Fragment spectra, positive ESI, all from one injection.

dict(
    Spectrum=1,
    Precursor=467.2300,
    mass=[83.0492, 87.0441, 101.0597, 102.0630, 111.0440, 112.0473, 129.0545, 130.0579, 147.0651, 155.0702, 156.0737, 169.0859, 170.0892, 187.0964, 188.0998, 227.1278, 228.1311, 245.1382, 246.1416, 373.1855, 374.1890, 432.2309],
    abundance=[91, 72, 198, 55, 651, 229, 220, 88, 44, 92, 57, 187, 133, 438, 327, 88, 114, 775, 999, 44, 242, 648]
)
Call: Low-mass fragments fit 155.0702 C8H11O3+, 129.0545 C6H9O3+, 111.0440 C6H7O2+, 101.0597 C5H9O2+, 87.0441 C4H7O2+, 83.0492 C5H7O+. Observed at 7.2 min.

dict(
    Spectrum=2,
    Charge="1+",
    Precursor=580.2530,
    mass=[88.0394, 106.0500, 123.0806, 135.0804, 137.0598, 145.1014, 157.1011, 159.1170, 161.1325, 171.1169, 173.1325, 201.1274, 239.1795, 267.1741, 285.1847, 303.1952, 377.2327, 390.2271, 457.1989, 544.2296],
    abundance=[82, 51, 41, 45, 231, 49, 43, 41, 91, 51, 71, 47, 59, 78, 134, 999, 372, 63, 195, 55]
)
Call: Best ion formula, uncertain: C25H43NO12P+. Observed at 7.2 min.
Peaks:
  88.0394 C3H6NO2+
  106.0500 C3H8NO3+
  123.0806 C8H11O+
  135.0804 C9H11O+
  137.0598 C8H9O2+
  145.1014 C11H13+
  157.1011 C12H13+
  159.1170 C12H15+
  161.1325 C12H17+
  171.1169 C13H15+
  173.1325 C13H17+
  201.1274 C14H17O+
  239.1795 C18H23+
  267.1741 C19H23O+
  285.1847 C19H25O2+
  303.1952 C19H27O3+
  377.2327 C22H33O5+
  390.2271 C22H32NO5+
  457.1989 C22H34O8P+
  544.2296 C25H39NO10P+ (2 H2O lost)

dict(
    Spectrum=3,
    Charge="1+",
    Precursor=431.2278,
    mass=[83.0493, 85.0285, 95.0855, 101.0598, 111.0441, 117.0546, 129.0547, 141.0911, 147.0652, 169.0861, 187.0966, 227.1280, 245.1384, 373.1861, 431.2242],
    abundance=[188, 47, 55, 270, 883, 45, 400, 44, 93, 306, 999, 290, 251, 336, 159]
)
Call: Likely formula C21H34O9 ([M+H]+, ion C21H35O9+). Observed at 7.4 min.
Peaks:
  83.0493 C5H7O+
  85.0285 C4H5O2+
  95.0855 C7H11+
  101.0598 C5H9O2+
  111.0441 C6H7O2+
  117.0546 C5H9O3+
  129.0547 C6H9O3+
  141.0911 C8H13O2+
  147.0652 C6H11O4+
  169.0861 C9H13O3+
  187.0966 C9H15O4+
  227.1280 C12H19O4+
  245.1384 C12H21O5+
  373.1861 C18H29O8+ (C3H6O lost)
  431.2242 precursor

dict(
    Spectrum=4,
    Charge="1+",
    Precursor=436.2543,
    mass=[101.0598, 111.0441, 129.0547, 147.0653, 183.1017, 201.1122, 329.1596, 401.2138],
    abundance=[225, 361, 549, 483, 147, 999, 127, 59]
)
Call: [M+NH4]+ of C20H34O9, probably (AA-BD)2 linear, O=C(O)CCCCC(=O)OCCCCOC(=O)CCCCC(=O)OCCCCO. Likely class: Hydroxy acids and derivatives. Observed at 7.4 min.
Peaks:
  101.0598 C5H9O2+ (piece *CCCCC(=O)O)
  111.0441 C6H7O2+
  129.0547 C6H9O3+
  147.0653 C6H11O4+ (piece *OC(=O)CCCCC(=O)O)
  183.1017 C10H15O3+
  201.1122 C10H17O4+
Structure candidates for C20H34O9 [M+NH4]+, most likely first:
  0.82 (AA-BD)2 linear, O=C(O)CCCCC(=O)OCCCCOC(=O)CCCCC(=O)OCCCCO
  0.18 other

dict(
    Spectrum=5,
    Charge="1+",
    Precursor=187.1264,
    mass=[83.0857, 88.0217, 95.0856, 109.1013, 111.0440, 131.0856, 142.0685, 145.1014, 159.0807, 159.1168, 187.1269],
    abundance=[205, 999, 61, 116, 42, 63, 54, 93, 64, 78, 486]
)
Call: [M+H]+ of C9H18N2S; best candidate, uncertain: 3-cyclohexyl-1,1-dimethylthiourea, CN(C)C(=S)NC1CCCCC1. Observed at 7.3 min.
Peaks:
  83.0857 C6H11+
  88.0217 C3H6NS+ (C6H13N lost)
  95.0856 C7H11+ (C2H8N2S lost)
  109.1013 C8H13+ (CH6N2S lost)
  142.0685 C7H12NS+ (C2H7N lost)
  187.1269 precursor
Structure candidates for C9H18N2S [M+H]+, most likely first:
  0.52 3-cyclohexyl-1,1-dimethylthiourea, CN(C)C(=S)NC1CCCCC1
  0.48 other

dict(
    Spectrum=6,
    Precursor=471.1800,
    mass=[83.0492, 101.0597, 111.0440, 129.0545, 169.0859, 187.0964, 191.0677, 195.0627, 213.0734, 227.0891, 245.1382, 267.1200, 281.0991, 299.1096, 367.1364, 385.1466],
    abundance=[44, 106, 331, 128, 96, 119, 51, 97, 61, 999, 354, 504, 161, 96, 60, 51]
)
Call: Low-mass fragments fit 129.0545 C6H9O3+, 111.0440 C6H7O2+, 101.0597 C5H9O2+. Observed at 7.2 min.

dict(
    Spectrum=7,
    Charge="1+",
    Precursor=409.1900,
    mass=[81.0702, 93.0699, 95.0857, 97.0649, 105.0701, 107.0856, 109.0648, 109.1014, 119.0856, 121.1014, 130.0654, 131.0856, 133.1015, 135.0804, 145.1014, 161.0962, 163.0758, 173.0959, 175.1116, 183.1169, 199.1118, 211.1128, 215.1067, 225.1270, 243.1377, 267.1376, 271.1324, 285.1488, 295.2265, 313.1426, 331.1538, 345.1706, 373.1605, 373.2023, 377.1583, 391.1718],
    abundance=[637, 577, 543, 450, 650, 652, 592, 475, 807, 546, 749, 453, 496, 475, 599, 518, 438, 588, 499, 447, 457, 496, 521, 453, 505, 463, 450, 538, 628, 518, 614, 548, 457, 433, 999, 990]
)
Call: Likely calcium adduct ion: CaC17H36NO5Cl+. This scan alone may not settle the call. Observed at 7.4 min.

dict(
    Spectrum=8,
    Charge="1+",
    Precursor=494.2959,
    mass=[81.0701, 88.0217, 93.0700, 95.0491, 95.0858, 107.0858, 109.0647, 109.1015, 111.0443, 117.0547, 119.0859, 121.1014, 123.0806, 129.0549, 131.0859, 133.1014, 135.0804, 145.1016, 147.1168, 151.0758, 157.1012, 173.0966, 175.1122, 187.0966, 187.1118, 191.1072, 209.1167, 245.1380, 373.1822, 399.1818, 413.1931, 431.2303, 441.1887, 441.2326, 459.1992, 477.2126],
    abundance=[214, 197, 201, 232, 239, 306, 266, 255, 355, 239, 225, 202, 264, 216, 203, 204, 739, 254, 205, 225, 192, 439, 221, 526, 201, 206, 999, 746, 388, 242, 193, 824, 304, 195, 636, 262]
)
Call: Likely formula C23H40O10 ([M+NH4]+, ion C23H44NO10+). Observed at 7.4 min.
Peaks:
  81.0701 C6H9+
  93.0700 C7H9+
  95.0491 C6H7O+
  95.0858 C7H11+
  107.0858 C8H11+
  109.0647 C7H9O+
  109.1015 C8H13+
  111.0443 C6H7O2+
  117.0547 C5H9O3+
  119.0859 C9H11+
  121.1014 C9H13+
  123.0806 C8H11O+
  129.0549 C6H9O3+
  131.0859 C10H11+
  133.1014 C10H13+
  135.0804 C9H11O+
  145.1016 C11H13+
  147.1168 C11H15+
  151.0758 C9H11O2+
  157.1012 C12H13+
  173.0966 C12H13O+
  175.1122 C12H15O+
  187.0966 C9H15O4+
  187.1118 C13H15O+
  191.1072 C12H15O2+
  209.1167 C12H17O3+
  245.1380 C12H21O5+

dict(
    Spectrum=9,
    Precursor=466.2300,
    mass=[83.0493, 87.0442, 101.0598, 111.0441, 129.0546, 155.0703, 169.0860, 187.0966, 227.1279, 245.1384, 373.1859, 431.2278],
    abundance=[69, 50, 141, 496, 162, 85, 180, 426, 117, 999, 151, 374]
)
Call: Best ion formula, uncertain: C20H36NO11+. Observed at 7.2 min.
Peaks:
  83.0493 C5H7O+
  87.0442 C4H7O2+
  101.0598 C5H9O2+
  111.0441 C6H7O2+
  129.0546 C6H9O3+
  155.0703 C8H11O3+
  169.0860 C9H13O3+
  187.0966 C9H15O4+
  227.1279 C12H19O4+
  245.1384 C12H21O5+
  373.1859 C18H29O8+ (C2H7NO3 lost)
Structure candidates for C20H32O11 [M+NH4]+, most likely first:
  0.36 CC(O)CC(=O)OC(C)CC(=O)OC(C)CC(=O)OC(C)CC(=O)OC(C)CC(=O)O
  0.64 other

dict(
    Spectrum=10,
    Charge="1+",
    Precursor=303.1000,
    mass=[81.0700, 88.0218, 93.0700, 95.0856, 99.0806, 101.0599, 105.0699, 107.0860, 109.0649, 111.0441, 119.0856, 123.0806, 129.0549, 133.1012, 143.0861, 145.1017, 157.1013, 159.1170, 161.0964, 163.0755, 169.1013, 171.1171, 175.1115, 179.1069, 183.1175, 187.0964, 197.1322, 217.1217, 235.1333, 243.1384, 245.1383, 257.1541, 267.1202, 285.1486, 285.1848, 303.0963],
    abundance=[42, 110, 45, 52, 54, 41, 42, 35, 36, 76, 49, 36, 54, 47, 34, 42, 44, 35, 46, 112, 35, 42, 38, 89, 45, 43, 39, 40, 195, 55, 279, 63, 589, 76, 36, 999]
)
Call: Low-mass fragments fit 169.1013 C13H13+, 159.1170 C12H15+, 157.1013 C12H13+, 145.1017 C11H13+, 133.1012 C10H13+, 129.0549 C6H9O3+, 123.0806 C8H11O+, 119.0856 C9H11+, 111.0441 C6H7O2+, 109.0649 C7H9O+, 107.0860 C8H11+, 105.0699 C8H9+, 101.0599 C5H9O2+, 99.0806 C6H11O+, 95.0856 C7H11+, 93.0700 C7H9+, 81.0700 C6H9+. Observed at 7.4 min.

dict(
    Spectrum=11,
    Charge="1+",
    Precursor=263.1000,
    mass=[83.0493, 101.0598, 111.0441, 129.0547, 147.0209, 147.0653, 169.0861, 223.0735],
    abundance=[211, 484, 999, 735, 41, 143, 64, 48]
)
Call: Low-mass fragments fit 169.0861 C9H13O3+, 147.0653 C6H11O4+, 129.0547 C6H9O3+, 111.0441 C6H7O2+, 101.0598 C5H9O2+, 83.0493 C5H7O+. Observed at 7.4 min.

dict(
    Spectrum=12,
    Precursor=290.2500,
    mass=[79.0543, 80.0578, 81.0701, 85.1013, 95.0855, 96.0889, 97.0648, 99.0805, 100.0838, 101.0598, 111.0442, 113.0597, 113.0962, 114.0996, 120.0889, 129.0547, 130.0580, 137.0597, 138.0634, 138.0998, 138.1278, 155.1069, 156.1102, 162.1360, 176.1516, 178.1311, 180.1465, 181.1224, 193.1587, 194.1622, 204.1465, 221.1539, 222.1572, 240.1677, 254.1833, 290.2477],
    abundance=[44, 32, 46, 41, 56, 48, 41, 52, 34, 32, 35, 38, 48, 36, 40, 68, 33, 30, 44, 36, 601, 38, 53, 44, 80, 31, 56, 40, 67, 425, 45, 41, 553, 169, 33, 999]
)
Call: Low-mass fragments fit 85.1013 C6H13+, 81.0701 C6H9+, 79.0543 C6H7+. Observed at 7.2 min.

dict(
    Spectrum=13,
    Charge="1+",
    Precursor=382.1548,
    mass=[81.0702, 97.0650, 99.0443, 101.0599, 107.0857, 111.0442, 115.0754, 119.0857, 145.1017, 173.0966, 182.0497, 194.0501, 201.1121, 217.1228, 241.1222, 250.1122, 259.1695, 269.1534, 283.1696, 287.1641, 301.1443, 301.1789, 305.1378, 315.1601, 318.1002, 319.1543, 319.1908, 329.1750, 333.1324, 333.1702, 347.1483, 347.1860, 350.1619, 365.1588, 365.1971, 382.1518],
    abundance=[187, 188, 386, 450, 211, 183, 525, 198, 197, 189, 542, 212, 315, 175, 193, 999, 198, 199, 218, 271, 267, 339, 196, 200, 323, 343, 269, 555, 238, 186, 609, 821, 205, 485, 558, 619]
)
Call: Mass differences fit C5H8O4 to 250.1122. Low-mass fragments fit 145.1017 C11H13+, 119.0857 C9H11+, 115.0754 C6H11O2+, 111.0442 C6H7O2+, 107.0857 C8H11+, 101.0599 C5H9O2+, 99.0443 C5H7O2+, 97.0650 C6H9O+, 81.0702 C6H9+. Observed at 7.3 min.

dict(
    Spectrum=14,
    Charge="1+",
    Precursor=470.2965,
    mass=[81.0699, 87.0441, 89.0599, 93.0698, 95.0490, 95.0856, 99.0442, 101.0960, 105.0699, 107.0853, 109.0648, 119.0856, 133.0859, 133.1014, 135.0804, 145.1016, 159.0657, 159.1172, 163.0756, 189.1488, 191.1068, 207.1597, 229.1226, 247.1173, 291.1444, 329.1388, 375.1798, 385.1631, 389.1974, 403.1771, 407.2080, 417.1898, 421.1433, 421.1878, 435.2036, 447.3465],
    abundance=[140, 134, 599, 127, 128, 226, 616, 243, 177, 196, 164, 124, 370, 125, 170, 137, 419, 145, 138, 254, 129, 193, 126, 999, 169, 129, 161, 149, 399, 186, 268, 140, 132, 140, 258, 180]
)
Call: Best ion formula, uncertain: C21H44NO10+. Observed at 7.5 min.
Peaks:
  81.0699 C6H9+
  87.0441 C4H7O2+
  89.0599 C4H9O2+
  93.0698 C7H9+
  95.0490 C6H7O+
  95.0856 C7H11+
  99.0442 C5H7O2+
  101.0960 C6H13O+
  105.0699 C8H9+
  107.0853 C8H11+
  109.0648 C7H9O+
  119.0856 C9H11+
  133.0859 C6H13O3+
  133.1014 C10H13+
  135.0804 C9H11O+
  145.1016 C11H13+
  159.0657 C7H11O4+
  159.1172 C12H15+
  163.0756 C10H11O2+
  189.1488 C10H21O3+
  191.1068 C12H15O2+
  207.1597 C10H23O4+
  229.1226 C15H17O2+
  247.1173 C11H19O6+

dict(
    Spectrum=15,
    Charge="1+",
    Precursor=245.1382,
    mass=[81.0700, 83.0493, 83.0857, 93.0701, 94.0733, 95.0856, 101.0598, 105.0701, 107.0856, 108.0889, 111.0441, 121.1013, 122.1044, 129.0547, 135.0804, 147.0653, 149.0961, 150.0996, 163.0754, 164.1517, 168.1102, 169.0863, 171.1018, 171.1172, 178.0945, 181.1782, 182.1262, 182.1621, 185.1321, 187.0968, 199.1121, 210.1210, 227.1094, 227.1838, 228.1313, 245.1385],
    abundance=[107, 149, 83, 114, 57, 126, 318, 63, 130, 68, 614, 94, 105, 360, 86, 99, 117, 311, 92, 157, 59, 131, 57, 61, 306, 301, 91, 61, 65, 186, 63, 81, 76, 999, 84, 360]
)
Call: The ion is C12H21O5+. This scan alone may not settle the call. Observed at 7.3 min.
Peaks:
  81.0700 C6H9+
  83.0493 C5H7O+
  83.0857 C6H11+
  93.0701 C7H9+
  95.0856 C7H11+
  101.0598 C5H9O2+
  105.0701 C8H9+
  107.0856 C8H11+
  111.0441 C6H7O2+
  121.1013 C9H13+
  129.0547 C6H9O3+
  135.0804 C9H11O+
  147.0653 C6H11O4+ (C6H10O lost)
  149.0961 C10H13O+ (C2H8O4 lost)
  163.0754 C10H11O2+ (C2H10O3 lost)
  169.0863 C9H13O3+ (C3H8O2 lost)
  171.1018 C9H15O3+ (C3H6O2 lost)
  187.0968 C9H15O4+ (C3H6O lost)
  245.1385 precursor

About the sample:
Source given for the study: environmental samples
Mass spectrometer: Q Exactive
Extract: solid-phase extraction (PPL)
Material: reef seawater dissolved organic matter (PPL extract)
Setting: coral reef, Moorea
Study: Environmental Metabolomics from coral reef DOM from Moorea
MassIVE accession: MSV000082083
